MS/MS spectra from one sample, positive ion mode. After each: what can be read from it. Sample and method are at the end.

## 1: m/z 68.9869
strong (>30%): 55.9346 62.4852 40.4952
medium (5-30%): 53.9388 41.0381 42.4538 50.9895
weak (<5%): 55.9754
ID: Likely inorganic or metal-containing ion.

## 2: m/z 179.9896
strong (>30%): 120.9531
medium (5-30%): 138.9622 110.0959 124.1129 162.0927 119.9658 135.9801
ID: Likely inorganic or metal-containing ion.

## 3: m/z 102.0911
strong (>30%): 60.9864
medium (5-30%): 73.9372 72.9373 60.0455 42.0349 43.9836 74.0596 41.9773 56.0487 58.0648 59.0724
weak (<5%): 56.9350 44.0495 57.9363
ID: Best ion formula, uncertain: C5H12NO+. The call may need more than this one scan. Much of the strong signal is not assigned to this ion.

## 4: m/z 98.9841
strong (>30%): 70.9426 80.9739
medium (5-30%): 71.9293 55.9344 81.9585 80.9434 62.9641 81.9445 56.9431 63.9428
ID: Likely inorganic or metal-containing ion.

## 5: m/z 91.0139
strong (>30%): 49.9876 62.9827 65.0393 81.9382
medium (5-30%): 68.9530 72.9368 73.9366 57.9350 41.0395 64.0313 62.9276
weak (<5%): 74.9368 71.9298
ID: Likely inorganic or metal-containing ion.

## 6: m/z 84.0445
strong (>30%): 56.0499 [C3H6N+ (loss of CO)] 55.9352 41.0393 [C3H5+ (loss of HNCO)] 43.0424 67.0547
medium (5-30%): 51.9405 56.9420 55.9281 79.9437 54.9398 42.0329 [C2H4N+ (loss of C2H2O)] 57.9359 84.0415
ID: Best ion formula, uncertain: C4H6NO+. The call may need more than this one scan.

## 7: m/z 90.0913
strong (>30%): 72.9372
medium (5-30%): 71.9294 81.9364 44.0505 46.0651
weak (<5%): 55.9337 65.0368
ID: Composition C4H12NO+; not identified further. Much of the strong signal is not assigned to this ion.

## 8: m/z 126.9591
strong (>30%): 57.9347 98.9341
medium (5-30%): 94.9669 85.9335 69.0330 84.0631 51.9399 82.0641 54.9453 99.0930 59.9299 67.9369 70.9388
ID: Likely inorganic or metal-containing ion.

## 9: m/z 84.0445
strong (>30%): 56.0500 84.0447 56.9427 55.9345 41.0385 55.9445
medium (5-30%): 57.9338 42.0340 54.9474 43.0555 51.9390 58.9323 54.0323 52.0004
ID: Best ion formula, uncertain: C4H6NO+. The call may need more than this one scan.

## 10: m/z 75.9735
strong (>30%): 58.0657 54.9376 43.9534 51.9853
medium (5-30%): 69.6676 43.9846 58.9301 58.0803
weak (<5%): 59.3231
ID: Likely inorganic or metal-containing ion.

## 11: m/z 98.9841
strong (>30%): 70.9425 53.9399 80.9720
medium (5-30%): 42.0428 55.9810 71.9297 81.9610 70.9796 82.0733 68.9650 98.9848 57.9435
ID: Likely inorganic or metal-containing ion.

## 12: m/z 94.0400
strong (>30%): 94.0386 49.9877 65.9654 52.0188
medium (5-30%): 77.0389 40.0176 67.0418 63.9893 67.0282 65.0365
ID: Best ion formula, uncertain: C4H4N3+. The call may need more than this one scan.

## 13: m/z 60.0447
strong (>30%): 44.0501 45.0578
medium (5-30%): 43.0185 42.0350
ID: Composition C2H6NO+; not identified further.

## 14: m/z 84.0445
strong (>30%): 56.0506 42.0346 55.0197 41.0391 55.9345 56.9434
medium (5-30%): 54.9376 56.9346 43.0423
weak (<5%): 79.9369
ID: Best ion formula, uncertain: C4H6NO+. The call may need more than this one scan.

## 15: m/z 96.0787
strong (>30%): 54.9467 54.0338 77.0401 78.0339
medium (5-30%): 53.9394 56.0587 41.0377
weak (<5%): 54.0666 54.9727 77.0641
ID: Unknown.

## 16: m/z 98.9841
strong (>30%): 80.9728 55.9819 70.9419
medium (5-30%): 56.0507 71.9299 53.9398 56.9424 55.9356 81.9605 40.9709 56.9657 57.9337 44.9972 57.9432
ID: Likely inorganic or metal-containing ion.

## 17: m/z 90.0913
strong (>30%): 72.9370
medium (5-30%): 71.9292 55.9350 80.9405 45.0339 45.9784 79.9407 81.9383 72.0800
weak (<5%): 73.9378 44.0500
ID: Composition C4H12NO+; not identified further. Much of the strong signal is not assigned to this ion.

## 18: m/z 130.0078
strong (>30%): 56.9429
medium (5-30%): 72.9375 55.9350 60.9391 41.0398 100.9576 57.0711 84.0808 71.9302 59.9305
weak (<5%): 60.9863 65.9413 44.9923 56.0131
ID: Likely inorganic or metal-containing ion.

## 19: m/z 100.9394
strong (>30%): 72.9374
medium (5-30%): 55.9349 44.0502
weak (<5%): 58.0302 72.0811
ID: Likely inorganic or metal-containing ion.

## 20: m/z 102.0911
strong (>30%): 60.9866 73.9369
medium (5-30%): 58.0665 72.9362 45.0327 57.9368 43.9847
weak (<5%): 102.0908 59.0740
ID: Best ion formula, uncertain: C5H12NO+. The call may need more than this one scan. Much of the strong signal is not assigned to this ion.

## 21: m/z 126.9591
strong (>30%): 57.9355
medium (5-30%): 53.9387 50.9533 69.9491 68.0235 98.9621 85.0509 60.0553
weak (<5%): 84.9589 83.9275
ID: Likely inorganic or metal-containing ion.

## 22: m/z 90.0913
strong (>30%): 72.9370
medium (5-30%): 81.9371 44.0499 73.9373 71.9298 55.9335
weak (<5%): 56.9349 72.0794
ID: Composition C4H12NO+; not identified further. Much of the strong signal is not assigned to this ion.

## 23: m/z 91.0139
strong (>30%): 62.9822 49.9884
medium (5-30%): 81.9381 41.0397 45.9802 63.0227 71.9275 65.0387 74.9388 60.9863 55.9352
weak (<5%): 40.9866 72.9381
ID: Likely inorganic or metal-containing ion.

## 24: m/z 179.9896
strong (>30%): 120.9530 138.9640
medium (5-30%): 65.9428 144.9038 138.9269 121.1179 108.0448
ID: Likely inorganic or metal-containing ion.

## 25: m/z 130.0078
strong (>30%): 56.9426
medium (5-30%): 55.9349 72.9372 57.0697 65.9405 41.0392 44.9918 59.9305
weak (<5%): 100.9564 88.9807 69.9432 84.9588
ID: Likely inorganic or metal-containing ion.

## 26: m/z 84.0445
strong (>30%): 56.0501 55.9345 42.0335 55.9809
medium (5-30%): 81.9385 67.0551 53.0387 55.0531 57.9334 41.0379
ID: Best ion formula, uncertain: C4H6NO+. The call may need more than this one scan.

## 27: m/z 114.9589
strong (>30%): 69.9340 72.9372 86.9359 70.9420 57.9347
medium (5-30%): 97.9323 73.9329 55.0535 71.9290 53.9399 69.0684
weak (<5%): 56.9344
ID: Likely inorganic or metal-containing ion.

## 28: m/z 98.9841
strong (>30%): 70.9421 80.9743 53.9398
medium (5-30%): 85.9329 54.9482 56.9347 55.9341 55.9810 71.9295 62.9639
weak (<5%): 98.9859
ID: Likely inorganic or metal-containing ion.

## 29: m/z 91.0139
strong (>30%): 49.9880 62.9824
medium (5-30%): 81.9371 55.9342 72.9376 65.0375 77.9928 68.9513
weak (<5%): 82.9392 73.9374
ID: Likely inorganic or metal-containing ion.

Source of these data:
Species: Homo sapiens
MS platform: 6545 Q-TOF LC/MS
Study: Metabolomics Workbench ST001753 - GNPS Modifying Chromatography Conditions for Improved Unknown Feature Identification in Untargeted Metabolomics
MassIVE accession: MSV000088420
